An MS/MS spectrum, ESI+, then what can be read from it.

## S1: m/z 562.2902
Abundant at m/z 70.0654 [C4H8N+] 86.0965 [C5H12N+] 203.1212.
Less abundant at m/z 72.0810 [C4H10N+] 90.0549 [C3H8NO2+] 102.0548 [C4H8NO2+] 104.0528 116.0705 [C5H10NO2+] 120.0809 136.0756 [C8H10NO+] 158.0999 215.1394 [C10H19N2O3+] 231.1161 [C18H15+] 360.1588.
Annotation: C27H40N5O8+; most likely C27H39N5O8 as [M+H]+. No structure assigned. A better scan would help confirm this. Observed at 137 s.

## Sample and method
Species: Mus musculus
Acquired on: Q Exactive
Strain: C57BL/6N
Method: C18 UHPLC, Q Exactive, positive mode
Material: feces
Project: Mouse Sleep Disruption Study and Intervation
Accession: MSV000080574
